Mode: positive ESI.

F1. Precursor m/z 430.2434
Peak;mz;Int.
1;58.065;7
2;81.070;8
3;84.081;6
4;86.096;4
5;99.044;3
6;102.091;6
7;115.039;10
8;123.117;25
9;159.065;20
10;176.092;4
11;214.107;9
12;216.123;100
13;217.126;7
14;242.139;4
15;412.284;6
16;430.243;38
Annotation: [M+H]+ of C21H35NO8, probably COC(=O)CCC(=O)OCCN1C(C)(C)CC(OC(=O)CCC(=O)OC)CC1(C)C. Retention time: 210 s.
Possible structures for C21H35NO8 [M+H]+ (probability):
COC(=O)CCC(=O)OCCN1C(C)(C)CC(OC(=O)CCC(=O)OC)CC1(C)C, p=0.76
none of these, p=0.24
Peak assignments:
58.065: C3H8N+
81.070: C6H9+
84.081: C5H10N+ tetrahydropyridinium (piperidine type)
86.096: C5H12N+
102.091: C5H12NO+
115.039: C5H7O3+ (piece *C(=O)CCC(=O)OC)
123.117: C9H15+
159.065: C7H11O4+ (piece *CCOC(=O)CCC(=O)OC)
176.092: C7H14NO4+
214.107: C10H16NO4+
216.123: C10H18NO4+
242.139: C12H20NO4+ (loss of C9H16O4)
430.243: C21H36NO8+ (precursor)

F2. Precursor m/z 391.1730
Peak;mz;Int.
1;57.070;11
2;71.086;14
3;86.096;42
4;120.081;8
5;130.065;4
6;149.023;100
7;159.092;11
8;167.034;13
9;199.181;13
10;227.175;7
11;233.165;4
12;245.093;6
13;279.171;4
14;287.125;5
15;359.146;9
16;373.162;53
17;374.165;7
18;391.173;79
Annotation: Precursor loses H2O to 373.162. Formula candidates: C17H23N6O5+ 0.56. If right, neutral C17H22N6O5, [M+H]+. If C17H23N6O5+: main product ions: 373.162 C17H21N6O4+, 359.146 C16H19N6O4+, 287.125 C13H15N6O2+, 279.171 C15H23N2O3+, 245.093 C13H13N2O3+, 167.034 C8H7O4+, 159.092 C10H11N2+, 149.023 C8H5O3+, 120.081 C8H10N+, 86.096 C5H12N+, 71.086 C5H11+, 57.070 C4H9+. Retention time: 218 s.

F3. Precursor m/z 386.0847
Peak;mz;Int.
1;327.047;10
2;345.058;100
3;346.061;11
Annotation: Best ion formula, uncertain: C17H17NNaO8+. This ion alone may not settle the call. Retention time: 214 s.
Peak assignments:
327.047: C15H12NaO7+ (loss of C2H5NO)
345.058: C15H14NaO8+ (loss of C2H3N)

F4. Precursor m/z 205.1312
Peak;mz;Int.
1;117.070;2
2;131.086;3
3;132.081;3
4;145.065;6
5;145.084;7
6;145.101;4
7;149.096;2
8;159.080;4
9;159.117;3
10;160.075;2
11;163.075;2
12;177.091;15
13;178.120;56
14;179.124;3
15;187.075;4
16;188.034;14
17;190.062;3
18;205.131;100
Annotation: Best ion formula, uncertain: C10H18N2NaO+. A better scan would help confirm this. Retention time: 212 s.
Peak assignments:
131.086: C10H11+ (loss of H7N2NaO)
132.081: C9H10N+ (loss of CH8NNaO)
149.096: C10H13O+ (loss of H5N2Na)
178.120: C9H17NNaO+ (loss of HCN)
205.131: C10H18N2NaO+ (precursor)

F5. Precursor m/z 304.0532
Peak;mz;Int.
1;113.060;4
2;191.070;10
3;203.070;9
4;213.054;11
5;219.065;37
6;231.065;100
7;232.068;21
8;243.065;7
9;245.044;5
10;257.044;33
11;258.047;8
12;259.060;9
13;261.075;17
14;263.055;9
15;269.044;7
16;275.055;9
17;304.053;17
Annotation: Best ion formula, uncertain: C15H11O7+. The selected precursor is its M+1 isotope peak. Retention time: 210 s.

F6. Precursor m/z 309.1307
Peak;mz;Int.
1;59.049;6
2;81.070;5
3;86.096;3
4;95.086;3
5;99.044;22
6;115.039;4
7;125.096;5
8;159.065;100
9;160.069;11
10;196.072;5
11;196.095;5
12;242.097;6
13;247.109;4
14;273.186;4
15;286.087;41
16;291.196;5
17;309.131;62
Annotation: Best ion formula, uncertain: C14H22NaO6+. This ion alone may not settle the call. Retention time: 223 s.
Peak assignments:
59.049: C3H7O+
81.070: C6H9+
99.044: C5H7O2+
115.039: C5H7O3+ (loss of C9H15NaO3)
125.096: C8H13O+ (loss of C6H9NaO5)
159.065: C7H11O4+ (loss of C7H11NaO2)
309.131: C14H22NaO6+ (precursor)

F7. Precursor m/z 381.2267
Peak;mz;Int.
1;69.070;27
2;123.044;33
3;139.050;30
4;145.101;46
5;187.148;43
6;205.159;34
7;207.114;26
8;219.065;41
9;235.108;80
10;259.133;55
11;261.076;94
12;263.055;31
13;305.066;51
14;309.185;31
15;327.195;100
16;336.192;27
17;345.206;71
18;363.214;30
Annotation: Precursor loses 2 H2O to 345.206, 3 H2O to 327.195. Small ions: 145.101 C11H13+, 139.050 C6H7N2O2+, 123.044 C7H7O2+, 69.070 C5H9+. Retention time: 213 s.

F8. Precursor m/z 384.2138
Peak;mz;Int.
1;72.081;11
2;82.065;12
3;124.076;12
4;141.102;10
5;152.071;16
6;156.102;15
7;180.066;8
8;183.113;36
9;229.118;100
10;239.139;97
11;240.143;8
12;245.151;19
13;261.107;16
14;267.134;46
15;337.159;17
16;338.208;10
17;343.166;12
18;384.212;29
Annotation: C18H30N3O6+; most likely C18H29N3O6 as [M+H]+. No structure assigned. Retention time: 222 s.
Peak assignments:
72.081: C4H10N+
82.065: C5H8N+
124.076: C7H10NO+
141.102: C7H13N2O+
152.071: C8H10NO2+
156.102: C8H14NO2+
180.066: C9H10NO3+
183.113: C9H15N2O2+
229.118: C10H17N2O4+ (loss of C8H13NO2)
239.139: C12H19N2O3+ (loss of C6H11NO3)
245.151: C14H19N3O+•
267.134: C13H19N2O4+ (loss of C5H11NO2)
338.208: C17H28N3O4+ (loss of CH2O2)
384.212: C18H30N3O6+ (precursor)

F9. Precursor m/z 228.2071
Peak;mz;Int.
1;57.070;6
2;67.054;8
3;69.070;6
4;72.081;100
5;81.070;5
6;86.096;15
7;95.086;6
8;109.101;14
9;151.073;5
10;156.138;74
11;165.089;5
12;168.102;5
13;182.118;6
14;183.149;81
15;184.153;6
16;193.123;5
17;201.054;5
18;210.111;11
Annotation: The ion is C12H26N3O+. A better scan would help confirm this. Retention time: 212 s.
Peak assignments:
57.070: C4H9+ (loss of C8H17N3O)
67.054: C5H7+ (loss of C7H19N3O)
69.070: C5H9+ (loss of C7H17N3O)
72.081: C4H10N+ (loss of C8H16N2O)
81.070: C6H9+ (loss of C6H17N3O)
86.096: C5H12N+ (loss of C7H14N2O)
95.086: C7H11+ (loss of C5H15N3O)
109.101: C8H13+ (loss of C4H13N3O)
156.138: C9H18NO+ (loss of C3H8N2)
183.149: C10H19N2O+ (loss of C2H7N)

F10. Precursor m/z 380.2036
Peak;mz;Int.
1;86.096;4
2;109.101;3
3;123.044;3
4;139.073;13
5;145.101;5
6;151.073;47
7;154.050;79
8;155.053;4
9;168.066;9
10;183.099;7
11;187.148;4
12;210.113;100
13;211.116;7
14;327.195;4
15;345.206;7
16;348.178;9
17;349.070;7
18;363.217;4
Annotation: Small ions: 168.066 C8H10NO3+, 154.050 C7H8NO3+. Retention time: 220 s.

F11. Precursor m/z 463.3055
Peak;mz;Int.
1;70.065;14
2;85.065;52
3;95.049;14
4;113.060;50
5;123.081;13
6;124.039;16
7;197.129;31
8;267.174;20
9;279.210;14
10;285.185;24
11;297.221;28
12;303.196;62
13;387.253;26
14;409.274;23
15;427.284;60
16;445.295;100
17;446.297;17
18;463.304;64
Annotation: Precursor loses H2O to 445.295, 2 H2O to 427.284, 3 H2O to 409.274. Small ions: 124.039 C6H6NO2+, 123.081 C8H11O+, 113.060 C6H9O2+, 95.049 C6H7O+, 85.065 C5H9O+, 70.065 C4H8N+. Retention time: 224 s.

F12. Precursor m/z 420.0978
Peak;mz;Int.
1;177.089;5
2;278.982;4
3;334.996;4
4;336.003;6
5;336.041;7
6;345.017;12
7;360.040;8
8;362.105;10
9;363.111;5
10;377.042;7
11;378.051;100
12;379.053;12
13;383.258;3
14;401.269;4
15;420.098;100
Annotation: Likely iron adduct ion: FeC18H24N2O6+. Retention time: 215 s.

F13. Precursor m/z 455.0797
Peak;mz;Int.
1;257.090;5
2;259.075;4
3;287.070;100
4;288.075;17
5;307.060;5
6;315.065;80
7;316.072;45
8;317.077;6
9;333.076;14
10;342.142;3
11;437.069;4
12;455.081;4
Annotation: No annotation. Retention time: 220 s.

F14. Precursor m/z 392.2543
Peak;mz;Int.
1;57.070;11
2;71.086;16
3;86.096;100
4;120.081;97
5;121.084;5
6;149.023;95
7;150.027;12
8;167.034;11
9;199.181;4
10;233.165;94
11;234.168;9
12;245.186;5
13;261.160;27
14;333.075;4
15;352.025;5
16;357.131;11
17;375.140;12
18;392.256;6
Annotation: C21H34N3O4+; most likely C21H33N3O4 as [M+H]+. No structure assigned. Likely class: Polypeptides. Retention time: 223 s.
Possible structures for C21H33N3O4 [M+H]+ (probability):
Phe-Leu-Ile, CCC(C)C(NC(=O)C(CC(C)C)NC(=O)C(N)Cc1ccccc1)C(=O)O, p=0.04
Phe-Ile-Leu, CCC(C)C(NC(=O)C(N)Cc1ccccc1)C(=O)NC(CC(C)C)C(=O)O, p=0.04
Ile-Phe-Ile, CCC(C)C(N)C(=O)NC(Cc1ccccc1)C(=O)NC(C(=O)O)C(C)CC, p=0.04
Leu-Phe-Leu, CC(C)CC(N)C(=O)NC(Cc1ccccc1)C(=O)NC(CC(C)C)C(=O)O, p=0.04
none of these, p=0.84
Peak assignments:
57.070: C4H9+
71.086: C5H11+
86.096: C5H12N+
120.081: C8H10N+
149.023: C8H5O3+
167.034: C8H7O4+
199.181: C11H23N2O+ (loss of C10H11NO3)
233.165: C14H21N2O+ (loss of C7H13NO3)
245.186: C12H25N2O3+ (loss of C9H9NO)
261.160: C15H21N2O2+ (loss of C6H13NO2)
392.256: C21H34N3O4+ (precursor)

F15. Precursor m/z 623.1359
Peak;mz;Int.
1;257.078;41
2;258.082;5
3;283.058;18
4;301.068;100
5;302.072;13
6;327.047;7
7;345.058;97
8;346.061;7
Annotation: Best ion formula, uncertain: C29H28NaO14+. This ion alone may not settle the call. Retention time: 212 s.
Peak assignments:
257.078: C13H14NaO4+
283.058: C14H12NaO5+
301.068: C14H14NaO6+
327.047: C15H12NaO7+
345.058: C15H14NaO8+

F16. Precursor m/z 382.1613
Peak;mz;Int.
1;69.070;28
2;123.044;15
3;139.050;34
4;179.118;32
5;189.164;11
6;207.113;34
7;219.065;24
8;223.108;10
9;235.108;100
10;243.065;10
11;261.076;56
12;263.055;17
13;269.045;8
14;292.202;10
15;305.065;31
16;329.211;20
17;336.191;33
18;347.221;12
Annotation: Best ion formula, uncertain: C20H25NNaO5+. A better scan would help confirm this. Retention time: 212 s.

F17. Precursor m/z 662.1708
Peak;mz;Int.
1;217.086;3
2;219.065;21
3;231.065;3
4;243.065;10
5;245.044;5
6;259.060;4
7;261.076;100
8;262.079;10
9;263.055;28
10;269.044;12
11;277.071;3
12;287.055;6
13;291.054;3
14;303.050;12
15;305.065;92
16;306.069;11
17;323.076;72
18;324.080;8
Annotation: Best ion formula, uncertain: C30H32NO16+. This ion alone may not settle the call. Retention time: 212 s.
Peak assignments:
219.065: C12H11O4+
243.065: C14H11O4+
245.044: C13H9O5+
261.076: C14H13O5+
263.055: C13H11O6+
269.044: C15H9O5+
287.055: C15H11O6+
303.050: C15H11O7+
305.065: C15H13O7+
323.076: C15H15O8+

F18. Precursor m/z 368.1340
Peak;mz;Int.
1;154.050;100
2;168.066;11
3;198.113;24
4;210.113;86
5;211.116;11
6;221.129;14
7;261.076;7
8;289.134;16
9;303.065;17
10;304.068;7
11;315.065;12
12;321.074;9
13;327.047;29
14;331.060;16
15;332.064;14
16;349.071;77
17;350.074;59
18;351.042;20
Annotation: Best ion formula, uncertain: C17H22NO8+. A better scan would help confirm this. Retention time: 212 s.

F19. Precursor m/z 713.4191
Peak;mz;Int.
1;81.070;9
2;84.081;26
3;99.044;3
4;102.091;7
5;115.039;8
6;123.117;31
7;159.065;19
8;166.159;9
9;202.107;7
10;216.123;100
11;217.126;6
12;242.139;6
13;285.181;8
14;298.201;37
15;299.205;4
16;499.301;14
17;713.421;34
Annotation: Best ion formula, uncertain: C36H61N2O12+. Retention time: 211 s.
Peak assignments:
81.070: C6H9+
84.081: C5H10N+
102.091: C5H12NO+
115.039: C5H7O3+
123.117: C9H15+
159.065: C7H11O4+
166.159: C11H20N+
202.107: C9H16NO4+
216.123: C10H18NO4+
242.139: C12H20NO4+
285.181: C14H25N2O4+
298.201: C16H28NO4+
499.301: C25H43N2O8+
713.421: C36H61N2O12+ (precursor)

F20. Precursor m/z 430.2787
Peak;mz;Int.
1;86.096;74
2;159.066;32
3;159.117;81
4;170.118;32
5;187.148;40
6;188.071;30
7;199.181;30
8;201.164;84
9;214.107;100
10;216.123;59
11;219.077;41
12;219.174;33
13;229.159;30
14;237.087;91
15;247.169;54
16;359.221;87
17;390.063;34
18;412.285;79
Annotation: Best ion formula, uncertain: C22H40NO7+. Retention time: 221 s.
Peak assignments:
159.066: C7H11O4+
159.117: C12H15+
170.118: C9H16NO2+
187.148: C14H19+
188.071: C11H10NO2+
201.164: C15H21+
214.107: C10H16NO4+
216.123: C10H18NO4+
219.174: C15H23O+
229.159: C16H21O+
359.221: C22H31O4+ (loss of H9NO3)

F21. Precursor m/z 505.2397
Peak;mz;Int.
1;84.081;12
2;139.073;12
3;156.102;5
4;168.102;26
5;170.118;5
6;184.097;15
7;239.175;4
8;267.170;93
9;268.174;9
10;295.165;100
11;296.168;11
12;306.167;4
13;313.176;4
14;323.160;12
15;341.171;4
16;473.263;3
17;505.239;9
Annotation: Small ions: 170.118 C9H16NO2+, 84.081 C5H10N+. Retention time: 219 s.

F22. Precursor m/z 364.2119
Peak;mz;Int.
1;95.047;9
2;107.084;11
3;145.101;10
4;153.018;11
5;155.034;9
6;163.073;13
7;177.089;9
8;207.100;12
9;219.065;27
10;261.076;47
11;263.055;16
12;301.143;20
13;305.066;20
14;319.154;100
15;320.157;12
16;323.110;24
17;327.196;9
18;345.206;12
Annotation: C20H30NO5+; most likely C20H26O5 as [M+NH4]+. No structure assigned. Retention time: 219 s.
Peak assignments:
145.101: C11H13+
153.018: C7H5O4+
155.034: C7H7O4+
219.065: C12H11O4+ (loss of C8H19NO)
301.143: C18H21O4+ (loss of C2H9NO)
319.154: C18H23O5+ (loss of C2H7N)

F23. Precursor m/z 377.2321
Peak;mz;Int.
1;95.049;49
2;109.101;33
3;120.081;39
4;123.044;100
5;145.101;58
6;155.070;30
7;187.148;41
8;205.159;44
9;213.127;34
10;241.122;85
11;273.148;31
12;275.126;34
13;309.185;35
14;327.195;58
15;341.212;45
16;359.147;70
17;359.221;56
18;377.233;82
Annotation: Precursor loses H2O to 359.221, 2 H2O to 341.212. Small ions: 155.070 C8H11O3+, 145.101 C11H13+, 123.044 C7H7O2+, 120.081 C8H10N+, 109.101 C8H13+, 95.049 C6H7O+. Commonly read as 120.081 (phenylalanine immonium), though other structures fit. Retention time: 215 s.

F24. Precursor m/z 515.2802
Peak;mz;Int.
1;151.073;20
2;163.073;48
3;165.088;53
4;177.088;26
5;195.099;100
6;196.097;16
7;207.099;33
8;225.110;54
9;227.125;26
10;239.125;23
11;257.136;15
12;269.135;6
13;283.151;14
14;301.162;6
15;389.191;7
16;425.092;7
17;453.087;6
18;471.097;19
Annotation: Unassigned. Retention time: 213 s.

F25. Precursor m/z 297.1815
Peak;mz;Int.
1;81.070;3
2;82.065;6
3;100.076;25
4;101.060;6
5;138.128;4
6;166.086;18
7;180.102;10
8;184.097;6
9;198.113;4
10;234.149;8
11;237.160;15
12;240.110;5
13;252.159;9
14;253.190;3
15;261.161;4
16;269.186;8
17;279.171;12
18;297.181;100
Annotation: Best ion formula, uncertain: C15H25N2O4+. This spectrum alone may not be enough to confirm it. Retention time: 218 s.
Peak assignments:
81.070: C6H9+
82.065: C5H8N+
100.076: C5H10NO+ (loss of C10H15NO3)
101.060: C5H9O2+ (loss of C10H16N2O2)
138.128: C9H16N+ (loss of C6H9NO4)
166.086: C9H12NO2+ (loss of C6H13NO2)
180.102: C10H14NO2+ (loss of C5H11NO2)
184.097: C9H14NO3+ (loss of C6H11NO)
198.113: C10H16NO3+ (loss of C5H9NO)
234.149: C14H20NO2+ (loss of CH5NO2)
237.160: C13H21N2O2+ (loss of C2H4O2)
240.110: C11H16N2O4+•
252.159: C14H22NO3+ (loss of CH3NO)
253.190: C14H25N2O2+ (loss of CO2)
269.186: C14H25N2O3+ (loss of CO)
279.171: C15H23N2O3+ (loss of H2O)
297.181: C15H25N2O4+ (precursor)

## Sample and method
Source: Alternaria
Acquired on: Q Exactive
Sample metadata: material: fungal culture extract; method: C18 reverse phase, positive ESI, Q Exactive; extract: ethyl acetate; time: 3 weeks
Study: Chemical and Genetic Fungal Diversity
Tags: LCMS, ALTERNARIA
